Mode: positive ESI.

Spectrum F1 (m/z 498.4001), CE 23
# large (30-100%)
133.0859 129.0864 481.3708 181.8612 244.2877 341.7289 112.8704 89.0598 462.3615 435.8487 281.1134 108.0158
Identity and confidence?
Tentative composition C25H56NO8+. The call may need more than this one scan. Some main peaks are unassigned, so the spectrum may be mixed. RT = 1672 s

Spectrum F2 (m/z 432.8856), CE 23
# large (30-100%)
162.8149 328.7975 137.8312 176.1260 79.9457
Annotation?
Reads as inorganic or metal-containing ion. RT = 1693 s

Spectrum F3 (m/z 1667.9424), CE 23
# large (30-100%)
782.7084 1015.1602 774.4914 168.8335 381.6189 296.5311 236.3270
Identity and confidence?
Tentative composition C88H140NaO28+. Some main peaks are unassigned, so the spectrum may be mixed. RT = 1799 s

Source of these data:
Organism or sample type: Homo sapiens
Mass spectrometer: Thermo Orbitrap Exploris 240
Study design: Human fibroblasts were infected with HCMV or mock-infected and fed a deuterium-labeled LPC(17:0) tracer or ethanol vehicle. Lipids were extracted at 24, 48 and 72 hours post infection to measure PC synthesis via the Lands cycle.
Treatment: HCMV infection (TB40/E-GFP)
Material: cultured fibroblast cells
Strain: HFF-hTERT fibroblasts
Time: 48 hours post infection
Study: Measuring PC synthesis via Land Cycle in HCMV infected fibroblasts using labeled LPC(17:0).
